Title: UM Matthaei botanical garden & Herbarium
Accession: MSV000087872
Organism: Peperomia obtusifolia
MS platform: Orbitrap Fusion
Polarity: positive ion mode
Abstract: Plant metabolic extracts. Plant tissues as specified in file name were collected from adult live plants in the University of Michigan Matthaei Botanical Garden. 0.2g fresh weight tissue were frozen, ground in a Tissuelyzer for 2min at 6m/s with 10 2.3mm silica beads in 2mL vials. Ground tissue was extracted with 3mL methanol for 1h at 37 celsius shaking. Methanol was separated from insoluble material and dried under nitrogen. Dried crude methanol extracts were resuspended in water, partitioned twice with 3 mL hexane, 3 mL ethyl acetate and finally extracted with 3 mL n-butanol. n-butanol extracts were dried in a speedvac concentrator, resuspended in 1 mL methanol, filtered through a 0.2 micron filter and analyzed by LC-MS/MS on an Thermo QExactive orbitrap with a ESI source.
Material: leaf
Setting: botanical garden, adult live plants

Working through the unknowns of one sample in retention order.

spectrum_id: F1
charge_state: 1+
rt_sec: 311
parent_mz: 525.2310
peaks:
(245.0633, 3)[C8H14NaO7+]  (259.1666, 14)[C15H24NaO2+]  (277.1771, 18)[C15H26NaO3+]
(289.0526, 11)[C9H14NaO9+]  (439.2298, 15)[C21H36NaO8+ (C3H2O3 lost)]  (481.2406, 51)[C23H38NaO9+ (CO2 lost)]
(525.2304, 100)[C24H38NaO11+ precursor]
Annotation: C24H38NaO11+; most likely C24H38O11 as [M+Na]+. No structure assigned. Confidence 0.89.

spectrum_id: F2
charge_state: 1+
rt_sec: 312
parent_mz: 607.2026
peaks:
(71.0496, 7)[C4H7O+]  (85.0289, 15)[C4H5O2+]  (299.0912, 77)[C17H15O5+]
(311.0912, 30)[C18H15O5+]  (341.1010, 16)[C19H17O6+]  (425.1214, 9)[C23H21O8+]
(427.2074, 9)  (443.1323, 7)[C23H23O9+]  (461.1436, 100)[C23H25O10+]
(489.1370, 5)[C24H25O11+]  (607.1956, 13)[C29H35O14+ precursor]
Annotation: Likely embinin, COc1ccc(-c2cc(=O)c3c(O)c(C4OC(CO)C(O)C(O)C4OC4OC(C)C(O)C(O)C4O)c(OC)cc3o2)cc1 or a close isomer (C29H34O14, [M+H]+). Confidence 0.80.

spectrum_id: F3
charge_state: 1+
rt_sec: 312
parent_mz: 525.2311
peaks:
(245.0630, 4)[C8H14NaO7+]  (259.1665, 13)[C15H24NaO2+]  (277.1771, 19)[C15H26NaO3+]
(289.0526, 14)[C9H14NaO9+]  (439.2298, 13)[C21H36NaO8+ (C3H2O3 lost)]  (481.2407, 48)[C23H38NaO9+ (CO2 lost)]
(525.2305, 100)[C24H38NaO11+ precursor]
Annotation: C24H38NaO11+; most likely C24H38O11 as [M+Na]+. No structure assigned. Confidence 0.89.

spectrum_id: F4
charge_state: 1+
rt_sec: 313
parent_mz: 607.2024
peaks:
(71.0500, 10)[C4H7O+]  (85.0290, 19)[C4H5O2+]  (299.0909, 83)[C17H15O5+]
(311.0913, 32)[C18H15O5+]  (341.1010, 19)[C19H17O6+]  (425.1257, 10)
(427.2095, 22)[C25H31O6+]  (443.1341, 5)[C23H23O9+]  (461.1436, 100)[C23H25O10+]
(589.2625, 6)
Annotation: Likely embinin, COc1ccc(-c2cc(=O)c3c(O)c(C4OC(CO)C(O)C(O)C4OC4OC(C)C(O)C(O)C4O)c(OC)cc3o2)cc1 or a close isomer (C29H34O14, [M+H]+). Confidence 0.79.

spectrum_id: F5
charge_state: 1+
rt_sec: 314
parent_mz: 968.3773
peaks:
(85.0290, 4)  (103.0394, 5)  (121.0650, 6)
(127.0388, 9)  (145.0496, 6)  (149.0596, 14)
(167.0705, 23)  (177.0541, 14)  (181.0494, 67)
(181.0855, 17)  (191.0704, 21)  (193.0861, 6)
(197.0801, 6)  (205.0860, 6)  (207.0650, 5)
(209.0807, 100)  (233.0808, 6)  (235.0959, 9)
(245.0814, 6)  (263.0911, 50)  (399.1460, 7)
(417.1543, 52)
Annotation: Small ions: 121.0650 C8H9O+, 103.0394 C4H7O3+.

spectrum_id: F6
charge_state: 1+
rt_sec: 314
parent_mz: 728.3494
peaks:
(203.1071, 4)[C13H15O2+]  (229.0858, 100)[C14H13O3+]  (247.0963, 25)[C14H15O4+]
(351.1951, 76)[C23H27O3+]  (369.2057, 32)[C23H29O4+]  (531.2599, 5)[C29H39O9+]
Annotation: Ion formula probably C35H54NO15+. Confidence 0.68.

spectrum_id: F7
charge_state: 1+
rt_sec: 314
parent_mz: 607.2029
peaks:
(71.0498, 8)[C4H7O+]  (85.0289, 17)[C4H5O2+]  (129.0548, 5)[C6H9O3+]
(299.0912, 83)[C17H15O5+]  (311.0912, 37)[C18H15O5+]  (341.1024, 20)[C19H17O6+]
(365.1024, 6)[C21H17O6+]  (383.1127, 4)[C21H19O7+]  (425.1235, 10)[C23H21O8+]
(443.1334, 8)[C23H23O9+]  (461.1438, 100)[C23H25O10+]  (489.1393, 5)[C24H25O11+]
Annotation: Likely embinin, COc1ccc(-c2cc(=O)c3c(O)c(C4OC(CO)C(O)C(O)C4OC4OC(C)C(O)C(O)C4O)c(OC)cc3o2)cc1 or a close isomer (C29H34O14, [M+H]+). Confidence 0.80.

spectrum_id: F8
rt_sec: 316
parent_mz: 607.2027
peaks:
(85.0289, 9)[C4H5O2+]  (299.0912, 61)[C17H15O5+]  (311.0909, 21)[C18H15O5+]
(341.1000, 14)  (425.1230, 9)[C23H21O8+]  (443.1333, 7)[C23H23O9+]
(461.1438, 100)[C23H25O10+]  (607.1974, 40)[C29H35O14+ precursor]
Annotation: Likely embinin, COc1ccc(-c2cc(=O)c3c(O)c(C4OC(CO)C(O)C(O)C4OC4OC(C)C(O)C(O)C4O)c(OC)cc3o2)cc1 or a close isomer (C29H34O14, [M+H]+). Confidence 0.80.

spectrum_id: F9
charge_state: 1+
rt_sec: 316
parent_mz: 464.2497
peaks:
(69.0342, 23)[C4H5O+]  (79.0549, 7)[C6H7+]  (85.0289, 31)[C4H5O2+]
(87.0445, 39)[C4H7O2+]  (93.0703, 55)[C7H9+]  (97.0286, 40)[C5H5O2+]
(107.0857, 52)[C8H11+]  (115.0391, 100)[C5H7O3+]  (119.0861, 7)[C9H11+]
(121.1012, 7)[C9H13+]  (127.0390, 11)[C6H7O3+]  (133.0494, 92)[C5H9O4+]
(135.1168, 94)[C10H15+]  (145.0493, 11)[C6H9O4+]  (150.0760, 20)[C5H12NO4+]
(153.1277, 11)[C10H17O+]  (169.1888, 7)  (197.0817, 6)[C10H13O4+]
(201.8892, 6)  (264.1920, 6)  (308.7589, 6)
(391.9893, 6)
Annotation: [M+NH4]+ of C21H34O10; a weak lead is CC1(C)C2C=C(COC3OC(COC4OCC(O)(CO)C4O)C(O)C(O)C3O)CC1C2 or something close to it. Likely class: Prenol lipids. Confidence 0.51.
Candidates for C21H34O10 [M+NH4]+, with the chance of each: 7% CC1(C)C2CC=C(COC3OC(COC4OCC(O)(CO)C4O)C(O)C(O)C3O)C1C2; 6% CC1(C)C2CC=C(COC3OC(COC4OC(CO)C(O)C4O)C(O)C(O)C3O)C1C2; 6% CC1(C)C2C=C(COC3OC(COC4OCC(O)(CO)C4O)C(O)C(O)C3O)CC1C2; 5% CC1(C)C2CC=C(COC3OC(COC4OCC(O)C(O)C4O)C(O)C(O)C3O)C1C2; 76% other

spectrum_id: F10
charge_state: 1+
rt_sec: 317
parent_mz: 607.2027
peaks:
(71.0497, 8)[C4H7O+]  (85.0289, 17)[C4H5O2+]  (299.0911, 69)[C17H15O5+]
(311.0912, 28)[C18H15O5+]  (341.1020, 16)[C19H17O6+]  (425.1241, 9)[C23H21O8+]
(427.2089, 9)  (443.1343, 6)[C23H23O9+]  (461.1438, 100)[C23H25O10+]
Annotation: Likely embinin, COc1ccc(-c2cc(=O)c3c(O)c(C4OC(CO)C(O)C(O)C4OC4OC(C)C(O)C(O)C4O)c(OC)cc3o2)cc1 or a close isomer (C29H34O14, [M+H]+). Confidence 0.79.

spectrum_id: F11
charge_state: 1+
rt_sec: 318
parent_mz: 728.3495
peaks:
(203.1069, 5)[C13H15O2+]  (229.0858, 100)[C14H13O3+]  (247.0963, 26)[C14H15O4+]
(351.1952, 88)[C23H27O3+]  (369.2060, 33)[C23H29O4+]  (531.2578, 7)[C29H39O9+]
Annotation: Ion formula probably C35H54NO15+. Confidence 0.68.

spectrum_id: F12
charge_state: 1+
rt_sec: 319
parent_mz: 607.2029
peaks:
(85.0288, 11)[C4H5O2+]  (299.0916, 52)[C17H15O5+]  (311.0911, 22)[C18H15O5+]
(337.1741, 5)  (341.1011, 24)[C19H17O6+]  (395.1115, 5)[C22H19O7+]
(407.1150, 4)  (425.1234, 13)[C23H21O8+]  (443.1335, 23)[C23H23O9+]
(461.0765, 5)  (461.1436, 100)[C23H25O10+]  (607.1957, 17)[C29H35O14+ precursor]
Annotation: Likely embinin, COc1ccc(-c2cc(=O)c3c(O)c(C4OC(CO)C(O)C(O)C4OC4OC(C)C(O)C(O)C4O)c(OC)cc3o2)cc1 or a close isomer (C29H34O14, [M+H]+). Confidence 0.80.

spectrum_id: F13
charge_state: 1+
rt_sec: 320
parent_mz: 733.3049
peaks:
(269.0782, 15)[C14H14NaO4+]  (431.1308, 100)[C20H24NaO9+]  (449.1416, 27)[C20H26NaO10+]
(553.2412, 17)[C29H38NaO9+]  (571.2484, 5)[C29H40NaO10+]  (581.1859, 4)
(593.1852, 6)  (611.1952, 6)  (715.2936, 21)[C35H48NaO14+ (H2O lost)]
(733.3031, 74)[C35H50NaO15+ precursor]
Annotation: C35H50NaO15+; most likely C35H50O15 as [M+Na]+. No structure assigned. Confidence 0.87.

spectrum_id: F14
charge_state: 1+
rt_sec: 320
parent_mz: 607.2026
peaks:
(71.0499, 5)[C4H7O+]  (85.0290, 12)[C4H5O2+]  (299.0912, 63)[C17H15O5+]
(311.0916, 31)[C18H15O5+]  (337.1620, 4)  (341.1015, 24)[C19H17O6+]
(353.1036, 5)[C20H17O6+]  (395.1116, 4)[C22H19O7+]  (425.1244, 17)[C23H21O8+]
(443.1335, 23)[C23H23O9+]  (461.1438, 100)[C23H25O10+]  (607.1987, 19)[C29H35O14+ precursor]
Annotation: Likely embinin, COc1ccc(-c2cc(=O)c3c(O)c(C4OC(CO)C(O)C(O)C4OC4OC(C)C(O)C(O)C4O)c(OC)cc3o2)cc1 or a close isomer (C29H34O14, [M+H]+). Confidence 0.80.

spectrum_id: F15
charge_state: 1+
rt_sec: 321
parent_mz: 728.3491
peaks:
(203.1068, 4)[C13H15O2+]  (229.0858, 100)[C14H13O3+]  (247.0965, 26)[C14H15O4+]
(351.1953, 86)[C23H27O3+]  (369.2058, 33)[C23H29O4+]  (409.1472, 4)[C20H25O9+]
(531.2608, 7)[C29H39O9+]
Annotation: Ion formula probably C35H54NO15+. Confidence 0.68.

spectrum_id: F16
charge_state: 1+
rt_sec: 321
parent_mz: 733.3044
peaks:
(269.0781, 19)[C14H14NaO4+]  (431.1308, 100)[C20H24NaO9+]  (449.1428, 29)
(553.2397, 20)[C29H38NaO9+]  (593.1830, 6)[C26H34NaO14+]  (611.1956, 8)
(715.2914, 23)[C35H48NaO14+ (H2O lost)]  (733.3026, 77)[C35H50NaO15+ precursor]
Annotation: C35H50NaO15+; most likely C35H50O15 as [M+Na]+. No structure assigned. Confidence 0.86.

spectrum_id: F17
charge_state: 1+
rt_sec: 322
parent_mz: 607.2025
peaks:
(71.0497, 8)[C4H7O+]  (85.0289, 16)[C4H5O2+]  (129.0549, 4)[C6H9O3+]
(299.0913, 76)[C17H15O5+]  (311.0907, 31)[C18H15O5+]  (337.1401, 5)
(337.1778, 7)  (337.2125, 5)  (341.1023, 21)[C19H17O6+]
(425.1234, 11)[C23H21O8+]  (427.2090, 9)  (443.1374, 6)[C16H27O14+]
(461.1438, 100)[C23H25O10+]  (607.1948, 17)
Annotation: Likely embinin, COc1ccc(-c2cc(=O)c3c(O)c(C4OC(CO)C(O)C(O)C4OC4OC(C)C(O)C(O)C4O)c(OC)cc3o2)cc1 or a close isomer (C29H34O14, [M+H]+). Confidence 0.80.

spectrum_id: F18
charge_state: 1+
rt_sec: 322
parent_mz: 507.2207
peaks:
(62.0640, 2)  (134.9082, 3)  (165.0909, 8)[C10H13O2+]
(245.0636, 8)[C8H14NaO7+]  (289.0530, 22)[C9H14NaO9+]  (300.8229, 3)
(421.2177, 4)[C21H34NaO7+ (C3H2O3 lost)]  (423.8824, 3)  (445.2193, 3)[C23H34NaO7+ (CH2O3 lost)]
(463.2300, 38)[C23H36NaO8+ (CO2 lost)]  (507.2199, 100)[C24H36NaO10+ precursor]
Annotation: C24H36NaO10+; most likely C24H36O10 as [M+Na]+. No structure assigned. Confidence 0.80.

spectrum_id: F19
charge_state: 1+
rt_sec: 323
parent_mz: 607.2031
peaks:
(57.0342, 5)[C3H5O+]  (71.0499, 10)[C4H7O+]  (85.0289, 17)[C4H5O2+]
(129.0548, 6)[C6H9O3+]  (276.8947, 4)  (299.0916, 87)[C17H15O5+]
(311.0922, 32)[C18H15O5+]  (341.1009, 17)[C19H17O6+]  (366.9748, 5)
(425.1233, 16)[C23H21O8+]  (443.1348, 9)[C23H23O9+]  (461.1436, 100)[C23H25O10+]
(595.5615, 5)  (607.2018, 18)[C29H35O14+ precursor]
Annotation: Likely embinin, COc1ccc(-c2cc(=O)c3c(O)c(C4OC(CO)C(O)C(O)C4OC4OC(C)C(O)C(O)C4O)c(OC)cc3o2)cc1 or a close isomer (C29H34O14, [M+H]+). Confidence 0.80.

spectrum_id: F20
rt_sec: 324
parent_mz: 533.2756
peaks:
(231.1013, 28)[C14H15O3+]  (249.0276, 9)  (291.0384, 27)
(353.2112, 11)[C23H29O3+]  (367.1426, 7)  (371.2213, 100)[C23H31O4+]
(389.2321, 12)[C23H33O5+]  (487.1848, 33)
Annotation: Ion formula probably C29H41O9+. This scan alone may not settle the call. Confidence 0.74.

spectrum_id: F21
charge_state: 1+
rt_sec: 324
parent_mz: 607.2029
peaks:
(71.0498, 10)[C4H7O+]  (85.0290, 14)[C4H5O2+]  (129.0550, 5)[C6H9O3+]
(299.0910, 69)[C17H15O5+]  (311.0913, 31)[C18H15O5+]  (337.1544, 5)
(337.1905, 7)  (341.1016, 15)[C19H17O6+]  (353.0988, 5)
(425.1244, 7)[C23H21O8+]  (443.1338, 8)[C23H23O9+]  (461.1439, 100)[C23H25O10+]
(607.2014, 16)[C29H35O14+ precursor]
Annotation: Likely embinin, COc1ccc(-c2cc(=O)c3c(O)c(C4OC(CO)C(O)C(O)C4OC4OC(C)C(O)C(O)C4O)c(OC)cc3o2)cc1 or a close isomer (C29H34O14, [M+H]+). Confidence 0.80.

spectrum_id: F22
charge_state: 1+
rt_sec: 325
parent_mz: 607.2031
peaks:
(71.0496, 9)[C4H7O+]  (85.0289, 19)[C4H5O2+]  (283.0200, 5)
(299.0911, 83)[C17H15O5+]  (311.0914, 37)[C18H15O5+]  (341.1014, 18)[C19H17O6+]
(343.2351, 4)  (353.1027, 7)[C20H17O6+]  (425.1257, 12)
(461.1440, 100)[C23H25O10+]  (607.2019, 13)[C29H35O14+ precursor]
Annotation: Likely embinin, COc1ccc(-c2cc(=O)c3c(O)c(C4OC(CO)C(O)C(O)C4OC4OC(C)C(O)C(O)C4O)c(OC)cc3o2)cc1 or a close isomer (C29H34O14, [M+H]+). Confidence 0.80.
